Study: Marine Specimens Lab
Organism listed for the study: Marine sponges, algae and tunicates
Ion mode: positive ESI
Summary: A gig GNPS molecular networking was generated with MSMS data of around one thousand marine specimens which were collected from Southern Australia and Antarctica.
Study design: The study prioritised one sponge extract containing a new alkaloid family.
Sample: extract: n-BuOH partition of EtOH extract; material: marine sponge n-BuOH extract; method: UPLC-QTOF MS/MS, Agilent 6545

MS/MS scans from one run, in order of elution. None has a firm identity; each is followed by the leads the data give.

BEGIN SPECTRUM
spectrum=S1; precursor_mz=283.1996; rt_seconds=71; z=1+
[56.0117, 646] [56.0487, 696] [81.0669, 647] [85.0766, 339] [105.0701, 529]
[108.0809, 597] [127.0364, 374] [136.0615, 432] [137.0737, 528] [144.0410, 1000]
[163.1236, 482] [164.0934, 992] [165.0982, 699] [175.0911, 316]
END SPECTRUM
Low-mass fragments fit 108.0809 C7H10N+, 105.0701 C8H9+, 85.0766 C4H9N2+, 56.0487 C3H6N+, 56.0117 C2H2NO+.

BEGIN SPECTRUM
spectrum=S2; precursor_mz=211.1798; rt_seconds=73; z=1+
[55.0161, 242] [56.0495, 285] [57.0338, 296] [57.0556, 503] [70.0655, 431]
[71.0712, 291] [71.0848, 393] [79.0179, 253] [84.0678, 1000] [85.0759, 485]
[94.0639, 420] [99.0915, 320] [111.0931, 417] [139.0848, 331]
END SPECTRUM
Low-mass fragments fit 99.0915 C5H11N2+, 85.0759 C4H9N2+, 71.0848 C5H11+, 70.0655 C4H8N+, 57.0338 C3H5O+, 56.0495 C3H6N+.

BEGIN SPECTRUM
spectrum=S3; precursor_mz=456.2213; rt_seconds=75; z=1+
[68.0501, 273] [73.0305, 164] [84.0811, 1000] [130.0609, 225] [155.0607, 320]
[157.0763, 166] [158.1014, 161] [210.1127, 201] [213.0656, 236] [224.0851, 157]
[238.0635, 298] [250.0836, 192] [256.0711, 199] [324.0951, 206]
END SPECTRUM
Low-mass fragments fit 84.0811 C5H10N+, 68.0501 C4H6N+.

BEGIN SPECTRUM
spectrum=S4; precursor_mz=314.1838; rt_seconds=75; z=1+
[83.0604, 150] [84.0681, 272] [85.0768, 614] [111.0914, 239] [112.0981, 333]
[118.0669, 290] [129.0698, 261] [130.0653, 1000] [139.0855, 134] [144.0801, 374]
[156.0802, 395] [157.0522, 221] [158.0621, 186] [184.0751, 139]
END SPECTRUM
Low-mass fragments fit 130.0653 C9H8N+, 129.0698 C10H9+, 111.0914 C6H11N2+, 85.0768 C4H9N2+, 83.0604 C4H7N2+. Formula candidates: C18H24N3O2+ (83% of fragment height).

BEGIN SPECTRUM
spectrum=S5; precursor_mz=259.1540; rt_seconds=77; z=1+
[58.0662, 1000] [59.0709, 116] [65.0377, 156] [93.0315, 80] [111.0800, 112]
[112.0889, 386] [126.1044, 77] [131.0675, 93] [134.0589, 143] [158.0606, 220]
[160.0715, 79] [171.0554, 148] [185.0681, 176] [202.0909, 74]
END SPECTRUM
Formula candidates: C14H19N4O+ (71% of fragment height). The first would be C14H18N4O as [M+H]+. Assuming C14H19N4O+: fragment formulas: 171.0554 C10H7N2O+, 158.0606 C10H8NO+, 134.0589 C8H8NO+, 111.0800 C7H11O+, 65.0377 C5H5+, 58.0662 C3H8N+.

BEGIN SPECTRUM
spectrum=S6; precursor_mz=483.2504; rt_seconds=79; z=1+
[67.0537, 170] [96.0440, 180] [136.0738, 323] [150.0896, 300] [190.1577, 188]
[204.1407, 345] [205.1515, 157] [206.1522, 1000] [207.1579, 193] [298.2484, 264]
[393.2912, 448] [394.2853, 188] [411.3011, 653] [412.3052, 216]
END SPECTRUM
No confident match or formula.

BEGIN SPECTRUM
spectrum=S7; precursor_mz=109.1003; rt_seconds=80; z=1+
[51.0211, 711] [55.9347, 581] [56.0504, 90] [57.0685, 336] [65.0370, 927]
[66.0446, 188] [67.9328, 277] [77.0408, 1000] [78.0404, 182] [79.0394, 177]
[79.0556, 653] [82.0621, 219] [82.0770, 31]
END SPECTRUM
Low-mass fragments fit 57.0685 C4H9+.

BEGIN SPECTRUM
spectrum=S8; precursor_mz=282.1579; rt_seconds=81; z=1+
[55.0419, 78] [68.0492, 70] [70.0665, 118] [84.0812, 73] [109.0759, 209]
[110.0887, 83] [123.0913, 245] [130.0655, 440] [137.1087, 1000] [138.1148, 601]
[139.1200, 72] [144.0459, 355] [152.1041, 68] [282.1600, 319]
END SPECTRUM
Low-mass fragments fit 130.0655 C9H8N+, 109.0759 C6H9N2+, 84.0812 C5H10N+, 70.0665 C4H8N+.

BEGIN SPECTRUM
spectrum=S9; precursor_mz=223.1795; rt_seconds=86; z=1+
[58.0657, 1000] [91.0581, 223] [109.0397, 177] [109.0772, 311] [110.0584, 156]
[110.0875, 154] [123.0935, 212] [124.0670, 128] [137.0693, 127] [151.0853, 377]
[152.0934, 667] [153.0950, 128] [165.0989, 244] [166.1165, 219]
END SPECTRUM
Low-mass fragments fit 58.0657 C3H8N+. Formula candidates: C13H23N2O+ (64% of fragment height).

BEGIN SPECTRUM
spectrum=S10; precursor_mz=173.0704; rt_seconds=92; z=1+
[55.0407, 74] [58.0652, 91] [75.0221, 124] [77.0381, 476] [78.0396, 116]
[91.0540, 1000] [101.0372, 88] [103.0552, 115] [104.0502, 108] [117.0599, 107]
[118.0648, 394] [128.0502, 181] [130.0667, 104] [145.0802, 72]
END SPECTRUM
C10H9N2O+; most likely C10H8N2O as [M+H]+. No structure assigned.
Annotated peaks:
  77.0381 = C6H5+ (C4H4N2O lost)
  91.0540 = C7H7+ (C3H2N2O lost)
  101.0372 = C8H5+ (C2H4N2O lost)
  103.0552 = C8H7+ (C2H2N2O lost)
  104.0502 = C7H6N+ (C3H3NO lost)
  118.0648 = C8H8N+ (C2HNO lost)
  128.0502 = C9H6N+ (CH3NO lost)

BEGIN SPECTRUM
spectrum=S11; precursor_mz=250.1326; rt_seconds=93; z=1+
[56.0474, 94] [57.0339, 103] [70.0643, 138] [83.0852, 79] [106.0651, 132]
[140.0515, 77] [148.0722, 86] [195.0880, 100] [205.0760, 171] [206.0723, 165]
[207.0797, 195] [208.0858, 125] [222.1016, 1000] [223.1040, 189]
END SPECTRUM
Tentative composition C16H16N3+.
Possible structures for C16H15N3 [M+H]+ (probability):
  N#CC(C#N)=Cc1cc2c3c(c1)CCCN3CCC2 0.21
  not listed 0.79
Annotated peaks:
  70.0643 = C4H8N+
  83.0852 = C6H11+
  106.0651 = C7H8N+
  205.0760 = C14H9N2+ (C2H7N lost)
  206.0723 = C13H8N3+ (C3H8 lost)
  208.0858 = C13H10N3+ (C3H6 lost)
  222.1016 = C14H12N3+ (C2H4 lost)

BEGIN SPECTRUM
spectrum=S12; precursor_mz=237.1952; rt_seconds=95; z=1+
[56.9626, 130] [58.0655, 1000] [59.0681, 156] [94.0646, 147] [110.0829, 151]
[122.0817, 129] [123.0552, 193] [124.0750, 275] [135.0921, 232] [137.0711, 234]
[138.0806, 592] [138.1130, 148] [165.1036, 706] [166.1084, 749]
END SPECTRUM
Tentative composition C14H25N2O+. Another ion of the same compound would help confirm this.
Annotated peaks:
  58.0655 = C3H8N+
  94.0646 = C6H8N+
  123.0552 = C6H7N2O+
  124.0750 = C7H10NO+
  135.0921 = C8H11N2+
  137.0711 = C7H9N2O+

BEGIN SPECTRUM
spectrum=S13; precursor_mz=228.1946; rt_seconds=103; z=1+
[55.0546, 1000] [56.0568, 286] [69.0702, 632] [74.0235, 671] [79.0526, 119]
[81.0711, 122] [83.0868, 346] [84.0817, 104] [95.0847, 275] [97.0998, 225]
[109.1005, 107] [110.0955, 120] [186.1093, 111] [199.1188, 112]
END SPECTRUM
C13H26NO2+; most likely C13H25NO2 as [M+H]+. No structure assigned.
Possible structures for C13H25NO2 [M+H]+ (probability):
  4-decyl-1,3-oxazolidin-2-one, CCCCCCCCCCC1COC(=O)N1 0.07
  5-decyl-1,3-oxazolidin-2-one, CCCCCCCCCCC1CNC(=O)O1 0.06
  not listed 0.87
Annotated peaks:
  55.0546 = C4H7+
  69.0702 = C5H9+
  74.0235 = C2H4NO2+
  79.0526 = C6H7+
  81.0711 = C6H9+
  83.0868 = C6H11+
  84.0817 = C5H10N+
  95.0847 = C7H11+
  97.0998 = C7H13+
  109.1005 = C8H13+
  110.0955 = C7H12N+

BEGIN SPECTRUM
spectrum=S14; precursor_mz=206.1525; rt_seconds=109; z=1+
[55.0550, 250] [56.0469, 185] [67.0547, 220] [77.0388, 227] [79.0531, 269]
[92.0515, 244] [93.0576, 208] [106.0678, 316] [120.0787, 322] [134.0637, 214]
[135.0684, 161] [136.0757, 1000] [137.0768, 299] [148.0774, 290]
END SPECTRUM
C13H20NO+; most likely C13H19NO as [M+H]+. No structure assigned.
Annotated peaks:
  55.0550 = C4H7+
  67.0547 = C5H7+
  77.0388 = C6H5+
  79.0531 = C6H7+
  136.0757 = C8H10NO+ (C5H10 lost)

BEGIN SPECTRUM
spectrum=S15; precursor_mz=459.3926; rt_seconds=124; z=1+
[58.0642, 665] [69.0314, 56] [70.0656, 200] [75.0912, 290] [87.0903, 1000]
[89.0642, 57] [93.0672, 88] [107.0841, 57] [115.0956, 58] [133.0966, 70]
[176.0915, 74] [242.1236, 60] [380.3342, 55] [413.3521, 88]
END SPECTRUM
Low-mass fragments fit 87.0903 C4H11N2+, 75.0912 C3H11N2+, 70.0656 C4H8N+, 58.0642 C3H8N+. Formula candidates: C29H51N2O2+ (72% of fragment height).

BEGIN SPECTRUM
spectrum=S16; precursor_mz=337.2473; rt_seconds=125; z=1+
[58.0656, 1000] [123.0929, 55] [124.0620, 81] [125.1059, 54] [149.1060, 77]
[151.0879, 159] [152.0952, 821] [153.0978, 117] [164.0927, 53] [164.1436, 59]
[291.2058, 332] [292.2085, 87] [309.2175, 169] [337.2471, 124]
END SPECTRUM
Mass differences fit C2H4 to 309.2175, C2H6O to 291.2058. Formula candidates: C19H33N2O3+ (76% of fragment height). The first would be C19H32N2O3 as [M+H]+. Assuming C19H33N2O3+: fragment formulas: 309.2175 C17H29N2O3+, 291.2058 C17H27N2O2+, 164.1436 C11H18N+, 151.0879 C8H11N2O+, 149.1060 C9H13N2+, 125.1059 C7H13N2+, 123.0929 C7H11N2+, 58.0656 C3H8N+.

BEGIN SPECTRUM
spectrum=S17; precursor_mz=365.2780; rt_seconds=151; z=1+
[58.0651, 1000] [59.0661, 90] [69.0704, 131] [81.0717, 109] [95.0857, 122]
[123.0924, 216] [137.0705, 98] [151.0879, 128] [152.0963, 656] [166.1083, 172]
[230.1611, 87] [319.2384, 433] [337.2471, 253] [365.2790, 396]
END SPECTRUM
Mass differences fit C2H4 to 337.2471, C2H6O to 319.2384. Low-mass fragments fit 123.0924 C7H11N2+, 95.0857 C7H11+, 69.0704 C5H9+, 58.0651 C3H8N+.

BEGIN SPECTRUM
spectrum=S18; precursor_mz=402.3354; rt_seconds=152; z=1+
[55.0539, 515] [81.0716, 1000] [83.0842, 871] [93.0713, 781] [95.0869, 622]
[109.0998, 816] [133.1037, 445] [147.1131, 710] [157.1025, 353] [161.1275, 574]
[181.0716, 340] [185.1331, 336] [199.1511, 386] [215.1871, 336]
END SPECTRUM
Tentative composition C26H44NO2+. Much of the strong signal is not assigned to this ion.

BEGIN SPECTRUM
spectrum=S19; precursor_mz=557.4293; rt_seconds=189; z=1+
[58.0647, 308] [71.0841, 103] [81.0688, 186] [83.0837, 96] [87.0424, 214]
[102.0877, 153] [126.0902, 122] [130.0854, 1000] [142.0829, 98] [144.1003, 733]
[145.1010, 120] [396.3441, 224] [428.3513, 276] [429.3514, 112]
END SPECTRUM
Low-mass fragments fit 71.0841 C5H11+, 58.0647 C3H8N+. Formula candidates: C34H57N2O4+ (79% of fragment height).

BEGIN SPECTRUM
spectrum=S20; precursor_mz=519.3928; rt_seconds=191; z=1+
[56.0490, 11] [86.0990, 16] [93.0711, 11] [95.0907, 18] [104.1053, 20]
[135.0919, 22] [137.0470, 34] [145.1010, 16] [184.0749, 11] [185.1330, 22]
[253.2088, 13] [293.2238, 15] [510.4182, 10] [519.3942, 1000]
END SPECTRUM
Low-mass fragments fit 145.1010 C11H13+, 93.0711 C7H9+, 56.0490 C3H6N+.

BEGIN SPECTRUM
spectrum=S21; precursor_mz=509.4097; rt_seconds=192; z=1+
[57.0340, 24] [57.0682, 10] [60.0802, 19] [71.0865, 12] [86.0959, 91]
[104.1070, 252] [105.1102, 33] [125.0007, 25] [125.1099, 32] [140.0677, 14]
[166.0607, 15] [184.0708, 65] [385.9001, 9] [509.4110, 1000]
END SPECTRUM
Low-mass fragments fit 104.1070 C5H14NO+, 86.0959 C5H12N+, 60.0802 C3H10N+, 57.0340 C3H5O+.

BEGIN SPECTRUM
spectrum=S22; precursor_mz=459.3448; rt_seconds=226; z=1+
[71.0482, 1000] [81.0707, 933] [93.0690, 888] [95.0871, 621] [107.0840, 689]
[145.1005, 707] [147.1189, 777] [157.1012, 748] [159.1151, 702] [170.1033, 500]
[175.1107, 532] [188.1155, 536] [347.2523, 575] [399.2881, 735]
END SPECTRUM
Tentative composition C29H47O4+. Likely class: Steroids and steroid derivatives.
Annotated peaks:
  71.0482 = C4H7O+
  81.0707 = C6H9+
  93.0690 = C7H9+
  107.0840 = C8H11+
  145.1005 = C11H13+
  157.1012 = C12H13+
  175.1107 = C12H15O+
  399.2881 = C26H39O3+ (C3H8O lost)

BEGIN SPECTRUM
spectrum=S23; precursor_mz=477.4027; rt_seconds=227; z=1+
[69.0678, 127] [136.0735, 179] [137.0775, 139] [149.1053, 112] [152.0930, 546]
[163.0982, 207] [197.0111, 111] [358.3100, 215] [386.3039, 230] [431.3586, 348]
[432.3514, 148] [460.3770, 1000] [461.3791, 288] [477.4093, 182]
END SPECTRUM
Mass differences fit NH3 to 460.3770. Formula candidates: C29H53N2O3+ (63% of fragment height). Assuming C29H53N2O3+: assigned ions: 460.3770 C29H50NO3+, 431.3586 C27H47N2O2+, 358.3100 C24H40NO+.

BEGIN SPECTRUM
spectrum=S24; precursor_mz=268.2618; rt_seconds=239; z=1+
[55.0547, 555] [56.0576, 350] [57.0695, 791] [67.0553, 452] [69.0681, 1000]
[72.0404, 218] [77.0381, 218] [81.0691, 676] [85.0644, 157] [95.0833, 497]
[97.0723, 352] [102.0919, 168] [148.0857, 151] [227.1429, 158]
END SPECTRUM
C17H34NO+; most likely C17H33NO as [M+H]+. No structure assigned.
Annotated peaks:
  55.0547 = C4H7+
  57.0695 = C4H9+
  67.0553 = C5H7+
  77.0381 = C6H5+
  81.0691 = C6H9+
  85.0644 = C5H9O+
  102.0919 = C5H12NO+

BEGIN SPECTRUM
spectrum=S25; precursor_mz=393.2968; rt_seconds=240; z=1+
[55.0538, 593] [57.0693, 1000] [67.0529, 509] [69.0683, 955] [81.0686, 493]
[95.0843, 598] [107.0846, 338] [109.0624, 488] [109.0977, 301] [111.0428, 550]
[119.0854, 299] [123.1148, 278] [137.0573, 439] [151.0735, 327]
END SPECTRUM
Low-mass fragments fit 119.0854 C9H11+, 69.0683 C5H9+, 57.0693 C4H9+, 55.0538 C4H7+. Formula candidates: C22H42NaO4+ (92% of fragment height).

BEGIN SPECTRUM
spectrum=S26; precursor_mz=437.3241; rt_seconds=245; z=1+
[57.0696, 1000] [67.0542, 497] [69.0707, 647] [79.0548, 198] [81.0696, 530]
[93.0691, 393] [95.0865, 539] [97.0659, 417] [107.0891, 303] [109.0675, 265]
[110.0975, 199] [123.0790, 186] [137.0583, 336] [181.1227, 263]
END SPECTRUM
Low-mass fragments fit 110.0975 C7H12N+, 97.0659 C6H9O+, 95.0865 C7H11+, 79.0548 C6H7+, 69.0707 C5H9+, 67.0542 C5H7+, 57.0696 C4H9+.

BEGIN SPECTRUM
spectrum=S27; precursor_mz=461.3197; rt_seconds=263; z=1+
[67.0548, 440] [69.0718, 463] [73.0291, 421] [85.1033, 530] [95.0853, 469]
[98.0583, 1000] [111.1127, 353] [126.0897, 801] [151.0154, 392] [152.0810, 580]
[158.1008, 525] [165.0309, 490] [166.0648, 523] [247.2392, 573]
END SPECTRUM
Low-mass fragments fit 73.0291 C3H5O2+, 67.0548 C5H7+.

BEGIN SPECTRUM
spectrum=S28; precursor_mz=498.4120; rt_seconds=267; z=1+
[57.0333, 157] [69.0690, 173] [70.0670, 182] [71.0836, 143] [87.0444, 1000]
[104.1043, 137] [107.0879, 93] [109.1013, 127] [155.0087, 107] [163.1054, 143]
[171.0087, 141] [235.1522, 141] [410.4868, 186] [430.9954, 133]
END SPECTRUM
Low-mass fragments fit 109.1013 C8H13+, 87.0444 C4H7O2+, 69.0690 C5H9+, 57.0333 C3H5O+.

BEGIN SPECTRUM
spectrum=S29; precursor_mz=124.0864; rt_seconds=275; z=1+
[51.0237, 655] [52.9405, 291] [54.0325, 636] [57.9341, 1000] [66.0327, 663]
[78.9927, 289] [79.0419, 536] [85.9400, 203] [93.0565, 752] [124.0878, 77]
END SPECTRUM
Tentative composition C6H10N3+.

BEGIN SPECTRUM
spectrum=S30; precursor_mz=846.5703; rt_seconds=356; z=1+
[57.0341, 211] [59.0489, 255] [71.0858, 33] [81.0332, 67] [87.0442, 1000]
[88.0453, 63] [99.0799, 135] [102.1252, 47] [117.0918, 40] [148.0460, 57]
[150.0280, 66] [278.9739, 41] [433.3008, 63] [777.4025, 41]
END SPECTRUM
Low-mass fragments fit 87.0442 C4H7O2+, 59.0489 C3H7O+, 57.0341 C3H5O+.
